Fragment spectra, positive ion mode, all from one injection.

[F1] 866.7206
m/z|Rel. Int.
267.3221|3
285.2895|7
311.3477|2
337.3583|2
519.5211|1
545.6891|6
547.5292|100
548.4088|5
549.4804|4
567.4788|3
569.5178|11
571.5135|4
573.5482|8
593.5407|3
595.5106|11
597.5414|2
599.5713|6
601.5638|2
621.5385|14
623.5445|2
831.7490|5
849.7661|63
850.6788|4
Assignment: Tentative composition C55H96NO6+. This scan alone may not settle the call. RT = 26.0 min

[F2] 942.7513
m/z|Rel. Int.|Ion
201.2113|1|
267.1779|4|
269.2177|1|
285.2034|3|
293.2238|3|
311.2511|4|
313.2859|22|
367.2485|2|
385.2684|2|
595.4983|3|
597.4844|89|
598.2382|2|
599.4733|4|
621.5428|2|
623.4838|100|C44H63O2+
624.1125|3|
625.4893|2|
669.4672|20|
907.7036|3|
925.7298|45|C61H97O6+ loss of NH3
Assignment: Tentative composition C61H100NO6+. RT = 26.2 min

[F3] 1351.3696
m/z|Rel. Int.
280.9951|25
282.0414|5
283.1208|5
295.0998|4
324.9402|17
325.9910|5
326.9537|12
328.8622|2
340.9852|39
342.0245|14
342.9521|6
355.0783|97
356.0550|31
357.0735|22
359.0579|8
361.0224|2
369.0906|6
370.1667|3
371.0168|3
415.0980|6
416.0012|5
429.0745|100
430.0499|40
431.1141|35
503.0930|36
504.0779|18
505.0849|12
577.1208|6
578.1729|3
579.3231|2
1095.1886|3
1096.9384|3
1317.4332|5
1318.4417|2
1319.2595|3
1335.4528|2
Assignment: Likely siloxane background ion. This scan alone may not settle the call. RT = 26.3 min

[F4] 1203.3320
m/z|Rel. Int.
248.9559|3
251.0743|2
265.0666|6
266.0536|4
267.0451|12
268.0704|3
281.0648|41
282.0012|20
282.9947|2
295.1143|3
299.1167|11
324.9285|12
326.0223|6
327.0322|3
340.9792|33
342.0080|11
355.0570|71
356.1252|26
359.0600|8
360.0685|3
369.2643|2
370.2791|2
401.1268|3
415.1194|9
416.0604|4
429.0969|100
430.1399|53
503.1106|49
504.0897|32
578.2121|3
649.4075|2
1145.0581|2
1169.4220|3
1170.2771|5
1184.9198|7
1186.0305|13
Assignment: Likely siloxane background ion. This scan alone may not settle the call. RT = 25.8 min

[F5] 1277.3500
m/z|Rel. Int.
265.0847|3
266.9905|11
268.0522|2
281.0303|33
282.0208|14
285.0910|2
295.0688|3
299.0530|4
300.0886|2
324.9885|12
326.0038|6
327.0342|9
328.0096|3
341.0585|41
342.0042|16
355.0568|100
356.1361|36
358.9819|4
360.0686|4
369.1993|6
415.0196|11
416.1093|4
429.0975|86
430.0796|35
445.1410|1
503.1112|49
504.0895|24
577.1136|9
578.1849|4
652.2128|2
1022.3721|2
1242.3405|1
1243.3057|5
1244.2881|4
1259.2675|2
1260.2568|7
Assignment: Likely siloxane background ion. This scan alone may not settle the call. RT = 26.0 min

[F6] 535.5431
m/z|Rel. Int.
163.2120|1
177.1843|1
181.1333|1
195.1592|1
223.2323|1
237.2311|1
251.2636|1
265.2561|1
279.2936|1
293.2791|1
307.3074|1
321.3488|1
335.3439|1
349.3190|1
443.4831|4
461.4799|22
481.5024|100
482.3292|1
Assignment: Tentative composition C36H71O2+. This scan alone may not settle the call. RT = 25.9 min

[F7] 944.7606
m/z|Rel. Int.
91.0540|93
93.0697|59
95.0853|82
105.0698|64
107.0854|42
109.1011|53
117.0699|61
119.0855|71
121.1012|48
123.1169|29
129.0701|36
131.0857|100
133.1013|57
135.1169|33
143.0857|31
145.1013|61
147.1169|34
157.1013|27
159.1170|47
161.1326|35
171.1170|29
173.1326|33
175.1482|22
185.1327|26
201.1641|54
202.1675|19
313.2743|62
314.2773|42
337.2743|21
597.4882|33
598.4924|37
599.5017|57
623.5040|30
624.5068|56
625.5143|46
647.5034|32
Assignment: Tentative composition C61H100NO6+. RT = 26.2 min

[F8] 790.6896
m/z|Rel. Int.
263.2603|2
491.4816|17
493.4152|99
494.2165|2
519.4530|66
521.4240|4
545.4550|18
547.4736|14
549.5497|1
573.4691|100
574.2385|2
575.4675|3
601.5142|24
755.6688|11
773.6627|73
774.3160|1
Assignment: Tentative composition C49H92NO6+. This scan alone may not settle the call. RT = 25.9 min

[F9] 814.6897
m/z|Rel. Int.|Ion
261.2483|2|
317.2402|1|
467.4858|1|
468.4426|2|
469.4396|1|
515.4772|2|
517.4670|22|
519.4518|30|
521.4828|2|
543.4298|2|
571.4973|2|
597.5095|37|C36H69O6+
599.5341|6|
779.6965|9|
797.6905|100|C51H91NO5+•
Assignment: Tentative composition C51H92NO6+. RT = 25.5 min

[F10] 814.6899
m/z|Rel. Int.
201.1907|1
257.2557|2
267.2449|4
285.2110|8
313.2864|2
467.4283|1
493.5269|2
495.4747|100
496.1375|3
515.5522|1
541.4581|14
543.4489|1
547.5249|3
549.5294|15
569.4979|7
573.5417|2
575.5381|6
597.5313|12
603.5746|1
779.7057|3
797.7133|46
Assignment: Tentative composition C51H92NO6+. RT = 25.9 min

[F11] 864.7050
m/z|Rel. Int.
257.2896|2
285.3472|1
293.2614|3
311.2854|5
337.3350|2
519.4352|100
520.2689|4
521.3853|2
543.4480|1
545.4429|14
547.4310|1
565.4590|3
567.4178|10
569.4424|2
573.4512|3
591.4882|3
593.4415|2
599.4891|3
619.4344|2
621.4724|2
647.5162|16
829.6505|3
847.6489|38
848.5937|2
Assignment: The ion is C55H94NO6+. Much of the strong signal is not assigned to this ion. RT = 25.6 min

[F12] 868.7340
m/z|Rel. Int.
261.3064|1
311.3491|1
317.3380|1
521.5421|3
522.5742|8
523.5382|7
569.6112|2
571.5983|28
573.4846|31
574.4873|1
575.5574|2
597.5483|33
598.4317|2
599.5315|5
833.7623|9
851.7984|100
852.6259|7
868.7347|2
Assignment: Tentative composition C55H98NO6+. This scan alone may not settle the call. Much of the strong signal is not assigned to this ion. RT = 26.1 min

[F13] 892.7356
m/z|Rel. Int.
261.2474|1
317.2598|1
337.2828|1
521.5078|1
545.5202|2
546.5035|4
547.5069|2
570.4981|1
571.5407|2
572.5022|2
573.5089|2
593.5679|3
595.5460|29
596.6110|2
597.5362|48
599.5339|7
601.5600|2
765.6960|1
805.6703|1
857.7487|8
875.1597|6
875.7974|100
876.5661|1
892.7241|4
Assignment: Tentative composition C57H98NO6+. Much of the strong signal is not assigned to this ion. RT = 25.8 min

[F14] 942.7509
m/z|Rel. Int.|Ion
293.2520|2|
311.2364|3|
317.2990|1|
335.2972|1|
337.3043|2|
595.6674|3|
597.4742|100|C38H63NO4+•
598.2824|4|
599.4582|6|
621.5266|1|
623.5211|5|
645.5272|13|
647.5237|16|C40H71O6+
907.7457|4|
925.7662|41|
926.7366|1|
Assignment: Tentative composition C61H100NO6+. RT = 25.9 min

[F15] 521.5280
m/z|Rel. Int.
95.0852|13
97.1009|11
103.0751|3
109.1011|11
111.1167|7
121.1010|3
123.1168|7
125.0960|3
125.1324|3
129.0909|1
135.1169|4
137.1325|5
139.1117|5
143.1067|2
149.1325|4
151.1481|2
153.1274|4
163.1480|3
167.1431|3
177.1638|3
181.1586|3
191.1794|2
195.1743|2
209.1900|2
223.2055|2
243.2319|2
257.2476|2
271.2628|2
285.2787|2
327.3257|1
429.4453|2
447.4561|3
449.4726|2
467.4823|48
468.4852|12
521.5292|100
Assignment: Ranked ion formulas (unconfirmed): C35H69O2+, score 0.88. Under C35H69O2+: fragments: 467.4823 C31H63O2+, 449.4726 C31H61O+, 447.4561 C31H59O+, 209.1900 C14H25O+, 195.1743 C13H23O+, 191.1794 C14H23+, 181.1586 C12H21O+, 177.1638 C13H21+, 167.1431 C11H19O+, 163.1480 C12H19+, 153.1274 C10H17O+, 151.1481 C11H19+, 149.1325 C11H17+, 139.1117 C9H15O+, 137.1325 C10H17+, 135.1169 C10H15+, 125.1324 C9H17+, 125.0960 C8H13O+, 123.1168 C9H15+, 121.1010 C9H13+, 111.1167 C8H15+, 109.1011 C8H13+, 103.0751 C5H11O2+, 97.1009 C7H13+, 95.0852 C7H11+. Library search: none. RT = 25.4 min

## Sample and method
Sample origin: Homo sapiens
Sample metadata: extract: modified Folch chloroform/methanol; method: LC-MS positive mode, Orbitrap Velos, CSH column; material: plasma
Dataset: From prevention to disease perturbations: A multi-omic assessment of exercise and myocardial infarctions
